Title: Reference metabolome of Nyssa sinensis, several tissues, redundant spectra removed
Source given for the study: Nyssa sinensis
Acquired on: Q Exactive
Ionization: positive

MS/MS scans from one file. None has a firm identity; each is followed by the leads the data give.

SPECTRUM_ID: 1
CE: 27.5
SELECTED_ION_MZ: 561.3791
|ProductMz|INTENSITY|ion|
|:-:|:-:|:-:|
|543.369|95|C33H51O6+ (loss of H2O)|
|259.206|47|C18H27O+|
|145.101|41|C11H13+|
|133.101|42|C10H13+|
|131.086|53|C10H11+|
|119.086|60|C9H11+|
|105.070|75|C8H9+|
|95.086|52|C7H11+|
|93.070|69|C7H9+|
|91.055|77|C7H7+|
|81.071|89|C6H9+|
|79.055|64|C6H7+|
|67.055|100|C5H7+|
|55.055|50|C4H7+|
Annotation: C33H53O7+; most likely C33H52O7 as [M+H]+. No structure assigned.

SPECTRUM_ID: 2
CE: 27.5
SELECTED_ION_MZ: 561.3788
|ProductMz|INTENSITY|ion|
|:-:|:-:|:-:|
|543.369|88|C33H51O6+ (loss of H2O)|
|131.086|56|C10H11+|
|119.086|57|C9H11+|
|107.086|45|C8H11+|
|105.070|73|C8H9+|
|95.086|54|C7H11+|
|93.070|74|C7H9+|
|91.055|85|C7H7+|
|83.086|38|C6H11+|
|81.071|67|C6H9+|
|81.034|42|C5H5O+|
|79.055|66|C6H7+|
|67.055|100|C5H7+|
|55.055|45|C4H7+|
Annotation: C33H53O7+; most likely C33H52O7 as [M+H]+. No structure assigned.

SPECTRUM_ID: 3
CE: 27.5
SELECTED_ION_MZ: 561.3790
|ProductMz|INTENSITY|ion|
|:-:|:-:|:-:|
|561.379|64|C33H53O7+ (precursor)|
|543.368|100|C33H51O6+ (loss of H2O)|
|227.128|46|C12H19O4+|
|131.086|36|C10H11+|
|119.086|38|C9H11+|
|107.086|46|C8H11+|
|105.070|42|C8H9+|
|95.086|49|C7H11+|
|93.071|63|C7H9+|
|91.055|47|C7H7+|
|81.071|73|C6H9+|
|79.055|63|C6H7+|
|67.055|82|C5H7+|
|55.055|50|C4H7+|
Annotation: C33H53O7+; most likely C33H52O7 as [M+H]+. No structure assigned.

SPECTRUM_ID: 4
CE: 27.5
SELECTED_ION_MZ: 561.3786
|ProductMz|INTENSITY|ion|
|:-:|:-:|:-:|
|561.380|67|C33H53O7+ (precursor)|
|543.368|100|C33H51O6+ (loss of H2O)|
|227.128|37|C12H19O4+|
|131.086|38|C10H11+|
|119.086|38|C9H11+|
|107.086|44|C8H11+|
|105.070|41|C8H9+|
|95.086|45|C7H11+|
|93.071|61|C7H9+|
|91.055|49|C7H7+|
|81.071|68|C6H9+|
|79.055|55|C6H7+|
|67.055|74|C5H7+|
|55.055|52|C4H7+|
Annotation: C33H53O7+; most likely C33H52O7 as [M+H]+. No structure assigned.

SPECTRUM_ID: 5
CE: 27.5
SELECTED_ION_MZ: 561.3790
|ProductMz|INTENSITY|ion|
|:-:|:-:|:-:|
|561.378|57|C33H53O7+ (precursor)|
|543.369|100|C33H51O6+ (loss of H2O)|
|145.101|30|C11H13+|
|131.086|35|C10H11+|
|119.086|30|C9H11+|
|107.086|43|C8H11+|
|105.070|42|C8H9+|
|95.086|48|C7H11+|
|93.071|62|C7H9+|
|91.055|46|C7H7+|
|81.071|68|C6H9+|
|79.055|51|C6H7+|
|67.055|69|C5H7+|
|55.055|46|C4H7+|
Annotation: C33H53O7+; most likely C33H52O7 as [M+H]+. No structure assigned.

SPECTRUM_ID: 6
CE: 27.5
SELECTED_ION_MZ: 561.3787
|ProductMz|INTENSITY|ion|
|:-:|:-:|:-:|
|561.378|56|C33H53O7+ (precursor)|
|543.369|100|C33H51O6+ (loss of H2O)|
|145.101|35|C11H13+|
|119.086|41|C9H11+|
|107.086|37|C8H11+|
|105.070|42|C8H9+|
|97.102|38|C7H13+|
|95.086|46|C7H11+|
|93.071|59|C7H9+|
|91.055|51|C7H7+|
|81.071|68|C6H9+|
|79.055|48|C6H7+|
|67.055|79|C5H7+|
|55.055|54|C4H7+|
Annotation: C33H53O7+; most likely C33H52O7 as [M+H]+. No structure assigned.

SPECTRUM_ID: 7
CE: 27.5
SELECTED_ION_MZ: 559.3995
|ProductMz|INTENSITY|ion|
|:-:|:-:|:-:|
|541.390|72|C34H53O5+ (loss of H2O)|
|335.258|54|C21H35O3+|
|281.175|37|C16H25O4+|
|171.117|29|C13H15+|
|147.117|35|C11H15+|
|119.086|32|C9H11+|
|107.086|37|C8H11+|
|105.070|47|C8H9+|
|95.086|52|C7H11+|
|93.071|90|C7H9+|
|91.055|67|C7H7+|
|81.071|79|C6H9+|
|79.055|98|C6H7+|
|67.055|100|C5H7+|
Annotation: Best ion formula, uncertain: C34H55O6+.

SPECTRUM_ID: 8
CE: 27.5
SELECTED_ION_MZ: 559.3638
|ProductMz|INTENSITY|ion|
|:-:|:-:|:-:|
|559.364|100|C33H51O7+ (precursor)|
|275.201|69|C18H27O2+|
|133.102|47|C10H13+|
|131.086|48|C10H11+|
|119.086|60|C9H11+|
|107.086|50|C8H11+|
|105.071|88|C8H9+|
|93.071|69|C7H9+|
|91.055|88|C7H7+|
|81.071|100|C6H9+|
|81.034|65|C5H5O+|
|79.055|89|C6H7+|
|67.055|91|C5H7+|
|55.055|57|C4H7+|
Annotation: Best ion formula, uncertain: C33H51O7+.

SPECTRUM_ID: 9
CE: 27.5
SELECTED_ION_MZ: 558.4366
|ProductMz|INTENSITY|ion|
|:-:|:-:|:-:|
|523.400|100|C31H55O6+ (loss of H2O + NH3)|
|313.274|77|C19H37O3+|
|285.169|56|C15H25O5+|
|211.133|69|C12H19O3+|
|193.123|39|C12H17O2+|
|95.086|23|C7H11+|
|95.050|25|C6H7O+|
|91.055|20|C7H7+|
|83.086|31|C6H11+|
|81.071|28|C6H9+|
|81.034|52|C5H5O+|
|71.086|24|C5H11+|
|67.055|20|C5H7+|
|57.071|30|C4H9+|
Annotation: Best ion formula, uncertain: C31H60NO7+.

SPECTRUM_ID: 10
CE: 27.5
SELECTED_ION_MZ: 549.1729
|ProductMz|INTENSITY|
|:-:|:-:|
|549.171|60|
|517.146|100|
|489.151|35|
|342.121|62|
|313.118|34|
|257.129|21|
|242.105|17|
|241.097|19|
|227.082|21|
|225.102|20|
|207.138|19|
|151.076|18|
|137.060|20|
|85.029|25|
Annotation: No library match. Tentative formulas, best first: C25H29N2O12+ (score 0.11, explains 100%). Small ions: 85.029 C4H5O2+.

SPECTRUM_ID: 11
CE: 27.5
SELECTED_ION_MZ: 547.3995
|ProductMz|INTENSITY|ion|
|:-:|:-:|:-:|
|547.397|68|C33H55O6+ (precursor)|
|529.390|62|C33H53O5+ (loss of H2O)|
|133.101|28|C10H13+|
|121.101|29|C9H13+|
|119.086|32|C9H11+|
|109.102|33|C8H13+|
|107.086|45|C8H11+|
|105.070|38|C8H9+|
|95.086|64|C7H11+|
|93.070|62|C7H9+|
|91.055|47|C7H7+|
|81.071|100|C6H9+|
|79.055|54|C6H7+|
|67.055|88|C5H7+|
Annotation: Best ion formula, uncertain: C33H55O6+.

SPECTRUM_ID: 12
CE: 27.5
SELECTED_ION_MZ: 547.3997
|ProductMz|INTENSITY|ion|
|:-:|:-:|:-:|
|547.399|100|C33H55O6+ (precursor)|
|211.133|42|C12H19O3+|
|193.123|32|C12H17O2+|
|119.086|25|C9H11+|
|105.070|30|C8H9+|
|95.086|56|C7H11+|
|95.050|25|C6H7O+|
|93.070|35|C7H9+|
|91.055|39|C7H7+|
|81.071|79|C6H9+|
|81.034|43|C5H5O+|
|79.055|43|C6H7+|
|67.055|84|C5H7+|
|55.055|28|C4H7+|
Annotation: Best ion formula, uncertain: C33H55O6+.

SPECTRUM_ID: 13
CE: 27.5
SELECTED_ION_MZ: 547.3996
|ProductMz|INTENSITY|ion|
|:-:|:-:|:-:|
|547.401|87|C33H55O6+ (precursor)|
|529.389|29|C33H53O5+ (loss of H2O)|
|109.102|52|C8H13+|
|107.086|29|C8H11+|
|105.070|30|C8H9+|
|95.086|54|C7H11+|
|93.070|64|C7H9+|
|91.055|47|C7H7+|
|81.071|78|C6H9+|
|79.055|58|C6H7+|
|71.050|41|C4H7O+|
|69.071|29|C5H9+|
|67.055|100|C5H7+|
|55.055|33|C4H7+|
Annotation: Best ion formula, uncertain: C33H55O6+.

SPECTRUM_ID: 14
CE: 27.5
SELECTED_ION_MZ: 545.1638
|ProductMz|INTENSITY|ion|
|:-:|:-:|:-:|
|545.163|100|C25H30NaO12+ (precursor)|
|399.108|1|C21H19O8+|
|317.085|9|C11H18NaO9+|
|251.068|2|C14H12NaO3+|
|105.070|1|C8H9+|
|97.029|1|C5H5O2+|
|93.070|1|C7H9+|
|91.055|2|C7H7+|
|85.029|2|C4H5O2+|
|81.071|1|C6H9+|
|69.070|1|C5H9+|
|69.034|1|C4H5O+|
|67.055|1|C5H7+|
|57.034|1|C3H5O+|
Annotation: C25H30NaO12+; most likely C25H30O12 as [M+Na]+. No structure assigned.

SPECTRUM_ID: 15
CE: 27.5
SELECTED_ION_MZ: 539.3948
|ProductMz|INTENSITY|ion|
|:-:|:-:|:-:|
|521.382|54||
|313.273|83|C19H37O3+|
|283.154|41|C15H23O5+|
|227.128|100|C12H19O4+|
|163.112|59|C11H15O+|
|135.118|41|C10H15+|
|95.086|80|C7H11+|
|93.071|66|C7H9+|
|91.055|43|C7H7+|
|81.071|69|C6H9+|
|79.055|55|C6H7+|
|67.055|73|C5H7+|
|57.071|64|C4H9+|
|55.055|50|C4H7+|
Annotation: Best ion formula, uncertain: C31H55O7+.

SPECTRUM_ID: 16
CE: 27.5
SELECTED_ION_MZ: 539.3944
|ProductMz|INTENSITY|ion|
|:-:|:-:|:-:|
|539.394|87|C31H55O7+ (precursor)|
|283.154|36|C15H23O5+|
|209.117|100|C12H17O3+|
|95.086|49|C7H11+|
|93.070|28|C7H9+|
|91.055|29|C7H7+|
|83.086|27|C6H11+|
|81.071|63|C6H9+|
|79.055|36|C6H7+|
|71.086|42|C5H11+|
|67.055|53|C5H7+|
|57.071|78|C4H9+|
|55.055|35|C4H7+|
|55.019|27|C3H3O+|
Annotation: Best ion formula, uncertain: C31H55O7+.

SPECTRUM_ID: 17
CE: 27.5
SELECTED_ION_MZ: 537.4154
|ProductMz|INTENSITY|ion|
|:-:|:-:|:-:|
|519.405|100|C32H55O5+ (loss of H2O)|
|313.274|82|C19H37O3+|
|281.175|63|C16H25O4+|
|207.138|35|C13H19O2+|
|171.117|33|C13H15+|
|147.117|43|C11H15+|
|105.070|42|C8H9+|
|95.086|44|C7H11+|
|93.070|72|C7H9+|
|91.055|63|C7H7+|
|81.071|61|C6H9+|
|79.055|73|C6H7+|
|67.055|64|C5H7+|
|57.071|47|C4H9+|
Annotation: Best ion formula, uncertain: C32H57O6+.

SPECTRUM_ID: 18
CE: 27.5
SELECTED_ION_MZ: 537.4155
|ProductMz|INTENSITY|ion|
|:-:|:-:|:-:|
|519.405|100|C32H55O5+ (loss of H2O)|
|313.274|81|C19H37O3+|
|281.175|57|C16H25O4+|
|207.138|33|C13H19O2+|
|171.117|27|C13H15+|
|147.117|35|C11H15+|
|105.070|41|C8H9+|
|95.086|47|C7H11+|
|93.071|63|C7H9+|
|91.055|52|C7H7+|
|81.071|53|C6H9+|
|79.055|62|C6H7+|
|67.055|54|C5H7+|
|57.071|37|C4H9+|
Annotation: Best ion formula, uncertain: C32H57O6+.

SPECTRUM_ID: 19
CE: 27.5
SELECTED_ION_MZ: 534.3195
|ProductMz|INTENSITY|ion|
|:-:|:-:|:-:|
|516.309|4|C26H47NO7P+ (loss of H2O)|
|184.073|100|C5H15NO4P+|
|125.000|23|C2H6O4P+|
|104.108|4||
|98.985|3||
|86.097|31|C5H12N+|
|71.074|3||
|60.082|7|C3H10N+|
Annotation: Likely the lipid PC 18:2 (C26H48NO8P, [M+H]+).

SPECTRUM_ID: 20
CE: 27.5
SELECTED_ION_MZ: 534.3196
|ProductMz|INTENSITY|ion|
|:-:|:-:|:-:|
|534.323|7|C26H49NO8P+ (precursor)|
|516.308|1||
|184.074|100|C5H15NO4P+|
|125.000|24|C2H6O4P+|
|104.108|8|C5H14NO+|
|98.985|4||
|86.097|35|C5H12N+|
|81.071|1||
|71.074|3||
|60.082|7|C3H10N+|
Annotation: Likely the lipid PC 18:2 (C26H48NO8P, [M+H]+).

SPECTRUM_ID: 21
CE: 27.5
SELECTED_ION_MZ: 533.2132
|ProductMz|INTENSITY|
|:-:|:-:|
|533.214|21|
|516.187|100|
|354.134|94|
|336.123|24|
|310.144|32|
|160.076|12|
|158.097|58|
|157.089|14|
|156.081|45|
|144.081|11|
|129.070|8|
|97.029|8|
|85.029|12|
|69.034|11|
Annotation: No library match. Tentative formulas, best first: C26H33N2O10+ (score 0.83, explains 93%); C27H37N2O5S2+ (score 0.10, explains 93%). If C26H33N2O10+: assigned ions: 516.187 C26H30NO10+, 354.134 C20H20NO5+, 336.123 C20H18NO4+, 310.144 C19H20NO3+, 160.076 C10H10NO+, 158.097 C11H12N+, 156.081 C11H10N+, 144.081 C10H10N+, 129.070 C10H9+, 97.029 C5H5O2+, 85.029 C4H5O2+, 69.034 C4H5O+. Losses from the precursor: NH3 to 516.187.

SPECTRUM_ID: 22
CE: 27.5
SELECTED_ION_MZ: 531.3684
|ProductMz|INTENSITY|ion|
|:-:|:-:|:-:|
|307.227|46|C19H31O3+|
|275.201|100|C18H27O2+|
|163.112|36|C11H15O+|
|133.101|34|C10H13+|
|119.086|38|C9H11+|
|105.070|50|C8H9+|
|95.086|37|C7H11+|
|93.071|67|C7H9+|
|91.055|49|C7H7+|
|83.086|43|C6H11+|
|81.071|72|C6H9+|
|79.055|63|C6H7+|
|67.055|66|C5H7+|
|55.055|41|C4H7+|
Annotation: C32H51O6+; most likely C32H50O6 as [M+H]+. No structure assigned.

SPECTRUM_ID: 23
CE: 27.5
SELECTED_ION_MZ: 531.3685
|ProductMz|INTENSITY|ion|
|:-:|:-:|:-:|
|531.369|86|C32H51O6+ (precursor)|
|261.222|27|C18H29O+|
|253.144|96|C14H21O4+|
|151.112|55|C10H15O+|
|133.101|100|C10H13+|
|109.102|86|C8H13+|
|107.086|61|C8H11+|
|105.070|60|C8H9+|
|95.086|40|C7H11+|
|93.070|63|C7H9+|
|91.055|68|C7H7+|
|81.071|86|C6H9+|
|79.055|59|C6H7+|
|67.055|98|C5H7+|
Annotation: C32H51O6+; most likely C32H50O6 as [M+H]+. No structure assigned.

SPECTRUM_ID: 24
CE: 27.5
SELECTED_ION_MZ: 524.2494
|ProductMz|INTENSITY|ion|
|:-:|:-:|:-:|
|345.170|38|C20H25O5+|
|327.160|26|C20H23O4+|
|221.117|63|C13H17O3+|
|203.107|46|C13H15O2+|
|188.083|9||
|171.080|12|C12H11O+|
|165.091|30|C10H13O2+|
|153.055|34|C8H9O3+|
|151.075|44|C9H11O2+|
|151.039|22|C8H7O3+|
|137.060|100|C8H9O2+|
|133.065|12|C9H9O+|
|125.060|15|C7H9O2+|
|105.070|13|C8H9+|
Annotation: Tentatively COc1cc(C2OC(c3ccc(OC4OC(CO)C(O)C(O)C4O)c(OC)c3)C(C)C2C)ccc1O or a related isomer (C26H34O10, [M+NH4]+).
Candidates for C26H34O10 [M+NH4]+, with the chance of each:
- COc1cc(C2OC(c3ccc(OC4OC(CO)C(O)C(O)C4O)c(OC)c3)C(C)C2C)ccc1O (34%)
- not listed (66%)

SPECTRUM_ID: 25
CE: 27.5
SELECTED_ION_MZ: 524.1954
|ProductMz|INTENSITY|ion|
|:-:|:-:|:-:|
|223.043|5|C11H11O3S+|
|209.081|8|C11H13O4+|
|193.086|100|C11H13O3+|
|165.091|16|C10H13O2+|
|150.068|9||
|137.060|8|C8H9O2+|
|135.081|3||
|133.065|18|C9H9O+|
|118.042|4||
|107.049|4|C7H7O+|
|105.070|23|C8H9+|
|103.055|4|C8H7+|
|91.055|3||
|79.055|6|C6H7+|
Annotation: Best ion formula, uncertain: C25H34NO9S+.

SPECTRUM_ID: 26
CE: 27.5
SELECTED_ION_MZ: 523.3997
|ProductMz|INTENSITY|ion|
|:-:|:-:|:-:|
|523.400|100|C31H55O6+ (precursor)|
|211.133|51|C12H19O3+|
|193.122|49|C12H17O2+|
|95.086|35|C7H11+|
|95.050|19|C6H7O+|
|91.055|23|C7H7+|
|85.029|23|C4H5O2+|
|83.086|32|C6H11+|
|81.071|41|C6H9+|
|81.034|46|C5H5O+|
|79.055|20|C6H7+|
|71.086|32|C5H11+|
|67.055|35|C5H7+|
|57.071|50|C4H9+|
Annotation: Best ion formula, uncertain: C31H55O6+.

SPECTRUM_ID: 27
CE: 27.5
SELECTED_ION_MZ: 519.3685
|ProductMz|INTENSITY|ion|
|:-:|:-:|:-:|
|519.366|95|C31H51O6+ (precursor)|
|295.227|100|C18H31O3+|
|277.216|92|C18H29O2+|
|165.128|67|C11H17O+|
|163.112|63|C11H15O+|
|113.096|67|C7H13O+|
|93.070|74|C7H9+|
|85.102|56|C6H13+|
|83.086|62|C6H11+|
|81.071|74|C6H9+|
|79.055|66|C6H7+|
|69.071|69|C5H9+|
|67.055|55|C5H7+|
|55.055|83|C4H7+|
Annotation: Best ion formula, uncertain: C31H51O6+.

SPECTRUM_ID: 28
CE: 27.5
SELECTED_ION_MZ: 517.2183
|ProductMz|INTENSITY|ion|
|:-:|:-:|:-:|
|517.218|32|C26H33N2O9+ (precursor)|
|500.192|100|C26H30NO9+ (loss of NH3)|
|338.139|39|C20H20NO4+|
|320.128|18|C20H18NO3+|
|251.094|12|C16H13NO2+•|
|187.123|23|C12H15N2+|
|181.089|28|C13H11N+•|
|170.097|44|C12H12N+|
|151.039|35|C8H7O3+|
|144.081|88|C10H10N+|
|125.024|57|C6H5O3+|
|97.029|15|C5H5O2+|
|95.050|14|C6H7O+|
|85.029|15|C4H5O2+|
Annotation: Likely Strictosidinic acid, C=CC1C(OC2OC(CO)C(O)C(O)C2O)OC=C(C(=O)O)C1CC1NCCc2c1[nH]c1ccccc21 or a close isomer (C26H32N2O9, [M+H]+).
Candidates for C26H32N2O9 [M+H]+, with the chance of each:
- Strictosidinic acid, C=CC1C(OC2OC(CO)C(O)C(O)C2O)OC=C(C(=O)O)C1CC1NCCc2c1[nH]c1ccccc21 (43%)
- not listed (57%)

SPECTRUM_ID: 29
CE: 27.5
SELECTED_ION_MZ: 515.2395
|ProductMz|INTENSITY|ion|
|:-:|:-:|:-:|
|515.240|62|C27H35N2O8+ (precursor)|
|354.191|4||
|353.186|100|C21H25N2O3+|
|335.176|7|C21H23N2O2+|
|321.160|15|C20H21N2O2+|
|293.166|5|C19H21N2O+|
|281.129|27|C17H17N2O2+|
|267.114|9|C16H15N2O2+|
|223.124|4|C15H15N2+|
|221.108|21|C15H13N2+|
|185.107|3||
|144.081|14|C10H10N+|
|91.054|3||
|79.055|4||
Annotation: C27H35N2O8+; most likely C27H34N2O8 as [M+H]+. No structure assigned.
Candidates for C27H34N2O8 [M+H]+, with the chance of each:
- C=CC(CO)C1CC2c3c(c4ccccc4n3C3OC(CO)C(O)C(O)C3O)CCN2C=C1C(=O)OC (11%)
- not listed (89%)
